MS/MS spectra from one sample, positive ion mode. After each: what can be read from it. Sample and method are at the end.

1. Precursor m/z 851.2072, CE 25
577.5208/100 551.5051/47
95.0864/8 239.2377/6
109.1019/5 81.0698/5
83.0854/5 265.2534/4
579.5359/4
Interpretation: Small ions: 109.1019 C8H13+, 95.0864 C7H11+. Elutes at 17.4 min.

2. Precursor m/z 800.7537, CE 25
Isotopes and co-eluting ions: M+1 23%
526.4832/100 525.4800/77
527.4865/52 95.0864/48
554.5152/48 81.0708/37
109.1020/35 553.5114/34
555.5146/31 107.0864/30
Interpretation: Small ions: 109.1020 C8H13+, 107.0864 C8H11+, 95.0864 C7H11+, 81.0708 C6H9+. Elutes at 16.8 min.

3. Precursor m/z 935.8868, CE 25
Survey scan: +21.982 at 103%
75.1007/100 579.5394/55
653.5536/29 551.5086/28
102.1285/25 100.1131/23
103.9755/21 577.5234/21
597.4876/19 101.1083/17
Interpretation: The ion is C59H116NO6+. The selected precursor is its M+1 isotope peak. Elutes at 17.3 min.

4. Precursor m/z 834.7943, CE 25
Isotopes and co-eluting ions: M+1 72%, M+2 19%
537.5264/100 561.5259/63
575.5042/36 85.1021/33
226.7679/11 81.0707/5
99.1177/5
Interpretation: The ion is C53H104NO5+. Elutes at 17.3 min.

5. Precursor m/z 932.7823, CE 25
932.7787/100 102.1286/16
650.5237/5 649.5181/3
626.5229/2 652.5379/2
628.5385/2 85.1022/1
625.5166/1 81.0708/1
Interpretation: The ion is C59H104NaO6+. The selected precursor is its M+1 isotope peak. The spectrum may be mixed. Elutes at 16.9 min.

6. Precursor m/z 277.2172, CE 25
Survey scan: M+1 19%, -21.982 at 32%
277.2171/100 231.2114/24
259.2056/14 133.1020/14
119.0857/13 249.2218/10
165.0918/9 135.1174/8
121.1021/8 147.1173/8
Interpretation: The ion is C18H29O2+. Confidence 1.00. Elutes at 17.3 min.
Peaks:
- 119.0857: C9H11+
- 121.1021: C9H13+
- 133.1020: C10H13+
- 135.1174: C10H15+
- 147.1173: C11H15+
- 165.0918: C10H13O2+
- 277.2171: precursor

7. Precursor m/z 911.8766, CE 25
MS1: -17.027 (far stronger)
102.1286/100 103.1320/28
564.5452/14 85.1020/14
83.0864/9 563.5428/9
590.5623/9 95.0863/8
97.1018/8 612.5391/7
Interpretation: Best ion formula, uncertain: C56H115N2O6+. Another ion of the same compound would help confirm this. Confidence 0.81. Elutes at 17.1 min.
Peaks:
- 83.0864: C6H11+
- 85.1020: C6H13+
- 95.0863: C7H11+
- 97.1018: C7H13+
- 102.1286: C6H16N+

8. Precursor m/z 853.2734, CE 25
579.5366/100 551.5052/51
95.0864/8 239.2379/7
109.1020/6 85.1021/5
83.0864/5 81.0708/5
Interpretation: Small ions: 109.1020 C8H13+, 95.0864 C7H11+, 85.1021 C6H13+. The spectrum may be mixed. Elutes at 17.4 min.

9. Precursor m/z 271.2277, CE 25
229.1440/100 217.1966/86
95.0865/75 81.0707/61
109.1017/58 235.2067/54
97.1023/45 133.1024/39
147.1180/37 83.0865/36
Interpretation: The ion is C16H31O3+. Confidence 1.00. Elutes at 17.4 min.
Peaks:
- 81.0707: C6H9+
- 83.0865: C6H11+
- 95.0865: C7H11+
- 97.1023: C7H13+
- 109.1017: C8H13+
- 133.1024: C10H13+
- 147.1180: C11H15+
- 217.1966: C16H25+ loss of 3 H2O
- 235.2067: C16H27O+ loss of 2 H2O

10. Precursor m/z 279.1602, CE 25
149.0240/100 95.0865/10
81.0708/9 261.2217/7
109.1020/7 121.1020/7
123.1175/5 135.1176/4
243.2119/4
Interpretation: Ion C16H23O4+, likely [M+H]+ of C16H22O4; structure open. Class: Benzene and substituted derivatives. Confidence 1.00. The spectrum may be mixed. Elutes at 17.3 min.
Candidates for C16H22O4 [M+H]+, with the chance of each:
- Dibutyl phthalate, CCCCOC(=O)c1ccccc1C(=O)OCCCC (0.20)
- bis(2-methylpropyl) benzene-1,4-dicarboxylate, CC(C)COC(=O)c1ccc(C(=O)OCC(C)C)cc1 (0.05)
- Diisobutyl phthalate, CC(C)COC(=O)c1ccccc1C(=O)OCC(C)C (0.04)
- Di-tert-butyl phthalate, CC(C)(C)OC(=O)c1ccccc1C(=O)OC(C)(C)C (0.03)
- other (0.68)
Peaks:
- 81.0708: C6H9+
- 95.0865: C7H11+
- 109.1020: C8H13+
- 121.1020: C9H13+
- 123.1175: C9H15+
- 135.1176: C10H15+
- 149.0240: C8H5O3+

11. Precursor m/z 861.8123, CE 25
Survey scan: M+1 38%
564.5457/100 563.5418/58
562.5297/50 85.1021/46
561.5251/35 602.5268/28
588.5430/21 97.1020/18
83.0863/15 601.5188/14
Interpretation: Best ion formula, uncertain: C55H106NO5+. The selected precursor is its M+1 isotope peak. Elutes at 17.2 min.

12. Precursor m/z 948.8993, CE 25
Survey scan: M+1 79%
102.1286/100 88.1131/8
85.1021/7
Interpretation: Best ion formula, uncertain: C60H118NO6+. Confidence 0.60. Elutes at 17.2 min.
Peaks:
- 85.1021: C6H13+

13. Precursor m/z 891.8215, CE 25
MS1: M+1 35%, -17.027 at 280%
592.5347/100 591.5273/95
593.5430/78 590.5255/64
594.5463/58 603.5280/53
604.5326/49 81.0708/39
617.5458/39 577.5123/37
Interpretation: Small ions: 81.0708 C6H9+. Elutes at 16.9 min.

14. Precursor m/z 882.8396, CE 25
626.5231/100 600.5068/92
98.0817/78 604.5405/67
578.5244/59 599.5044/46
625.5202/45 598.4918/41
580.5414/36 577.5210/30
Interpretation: Unassigned. The spectrum may be mixed. Elutes at 17.1 min.

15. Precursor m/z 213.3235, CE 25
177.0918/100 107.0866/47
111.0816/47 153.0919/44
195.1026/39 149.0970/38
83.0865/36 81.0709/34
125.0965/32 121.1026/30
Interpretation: No confident match or formula. Elutes at 17.4 min.

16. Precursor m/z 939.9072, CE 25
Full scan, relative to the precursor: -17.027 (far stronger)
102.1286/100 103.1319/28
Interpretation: Best ion formula, uncertain: C58H119N2O6+. Another ion of the same compound would help confirm this. Confidence 0.64. Elutes at 17.3 min.
Peaks:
- 102.1286: C6H16N+

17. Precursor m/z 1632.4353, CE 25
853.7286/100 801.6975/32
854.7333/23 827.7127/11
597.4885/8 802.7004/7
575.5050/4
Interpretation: The ion is C102H192NaO12+. Another ion of the same compound would help confirm this. Some main peaks are unassigned, so the spectrum may be mixed. Elutes at 16.8 min.

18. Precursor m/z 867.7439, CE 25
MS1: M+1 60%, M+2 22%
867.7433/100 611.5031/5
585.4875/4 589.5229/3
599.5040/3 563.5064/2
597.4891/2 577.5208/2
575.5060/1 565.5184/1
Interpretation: Best ion formula, uncertain: C54H100NaO6+. Class: Glycerolipids. Confidence 0.80. Elutes at 16.9 min.
Peaks:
- 577.5208: C35H70NaO4+
- 597.4891: C37H66NaO4+
- 599.5040: C37H68NaO4+
- 867.7433: precursor

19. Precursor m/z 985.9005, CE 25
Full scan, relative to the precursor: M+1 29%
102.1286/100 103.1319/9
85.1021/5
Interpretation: Best ion formula, uncertain: C63H118NO6+. The selected precursor is its M+1 isotope peak. Confidence 0.84. Elutes at 16.8 min.

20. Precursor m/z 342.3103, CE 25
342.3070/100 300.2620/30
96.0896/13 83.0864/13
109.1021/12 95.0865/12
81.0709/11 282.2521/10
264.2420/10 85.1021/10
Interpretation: The ion is C21H41O3+. The selected precursor is its M+1 isotope peak. Elutes at 17.4 min.

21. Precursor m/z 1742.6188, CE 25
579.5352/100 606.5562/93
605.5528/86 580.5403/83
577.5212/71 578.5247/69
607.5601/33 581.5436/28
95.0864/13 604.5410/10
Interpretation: The ion is C114H213O10+. Another ion of the same compound would help confirm this. Some main peaks are unassigned, so the spectrum may be mixed. Elutes at 17.3 min.

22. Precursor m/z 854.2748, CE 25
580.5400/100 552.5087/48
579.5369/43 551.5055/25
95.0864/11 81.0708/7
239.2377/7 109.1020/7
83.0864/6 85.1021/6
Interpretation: Small ions: 109.1020 C8H13+, 95.0864 C7H11+, 85.1021 C6H13+, 83.0864 C6H11+, 81.0708 C6H9+. The spectrum may be mixed. Elutes at 17.4 min.

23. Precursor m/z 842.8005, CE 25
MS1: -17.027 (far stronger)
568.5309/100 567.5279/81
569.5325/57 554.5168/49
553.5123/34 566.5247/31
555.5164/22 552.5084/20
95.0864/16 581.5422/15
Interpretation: The ion is C55H104NO4+. Another ion of the same compound would help confirm this. Confidence 0.91. Elutes at 17.3 min.
Peaks:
- 95.0864: C7H11+
- 554.5168: C34H68NO4+
- 555.5164: C38H67O2+
- 569.5325: C39H69O2+

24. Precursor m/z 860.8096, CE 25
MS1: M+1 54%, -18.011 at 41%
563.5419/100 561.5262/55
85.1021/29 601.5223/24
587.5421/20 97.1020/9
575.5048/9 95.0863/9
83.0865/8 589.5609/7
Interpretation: The ion is C55H106NO5+. Elutes at 17.2 min.

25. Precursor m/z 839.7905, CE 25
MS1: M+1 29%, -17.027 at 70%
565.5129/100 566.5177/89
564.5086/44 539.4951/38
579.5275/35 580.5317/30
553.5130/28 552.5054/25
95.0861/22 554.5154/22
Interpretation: Best ion formula, uncertain: C52H104NO6+. Class: Glycerolipids. The selected precursor is its M+1 isotope peak. Confidence 0.88. Elutes at 16.9 min.

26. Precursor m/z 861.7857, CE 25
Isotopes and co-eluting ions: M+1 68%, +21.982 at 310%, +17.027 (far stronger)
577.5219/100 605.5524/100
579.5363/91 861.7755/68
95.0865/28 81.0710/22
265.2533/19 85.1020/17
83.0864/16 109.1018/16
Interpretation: Small ions: 109.1018 C8H13+, 95.0865 C7H11+, 85.1020 C6H13+, 83.0864 C6H11+, 81.0710 C6H9+. Elutes at 17.4 min.

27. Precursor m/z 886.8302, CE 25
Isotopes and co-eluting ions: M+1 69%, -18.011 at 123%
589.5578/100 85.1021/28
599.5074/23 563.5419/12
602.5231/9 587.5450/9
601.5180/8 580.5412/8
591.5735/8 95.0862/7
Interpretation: The ion is C57H108NO5+. This scan alone may not settle the call. Elutes at 17.3 min.

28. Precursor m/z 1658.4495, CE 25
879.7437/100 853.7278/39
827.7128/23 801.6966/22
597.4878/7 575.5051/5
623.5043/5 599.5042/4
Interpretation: Best ion formula, uncertain: C106H193O12+. Another ion of the same compound would help confirm this. Some main peaks are unassigned, so the spectrum may be mixed. Elutes at 16.8 min.

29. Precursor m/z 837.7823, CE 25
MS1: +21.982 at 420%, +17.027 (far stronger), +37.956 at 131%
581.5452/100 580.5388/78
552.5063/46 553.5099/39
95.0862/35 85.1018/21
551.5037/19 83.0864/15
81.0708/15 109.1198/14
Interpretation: Small ions: 95.0862 C7H11+, 85.1018 C6H13+, 83.0864 C6H11+, 81.0708 C6H9+. Elutes at 17.4 min.

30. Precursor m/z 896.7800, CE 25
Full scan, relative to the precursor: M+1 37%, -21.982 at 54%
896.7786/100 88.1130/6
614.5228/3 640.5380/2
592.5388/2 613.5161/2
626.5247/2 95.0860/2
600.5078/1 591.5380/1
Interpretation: Best ion formula, uncertain: C56H104NaO6+. The selected precursor is its M+1 isotope peak. Elutes at 17.2 min.

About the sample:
Sample origin: Mus musculus
Acquired on: Thermo Q Exactive Plus Orbitrap
Treatment: normal diet
Time: 16 weeks
Genotype: LBP overexpression knock-in (LBP KI/KI)
Method: positive mode, reversed phase C18
Material: liver
Sample: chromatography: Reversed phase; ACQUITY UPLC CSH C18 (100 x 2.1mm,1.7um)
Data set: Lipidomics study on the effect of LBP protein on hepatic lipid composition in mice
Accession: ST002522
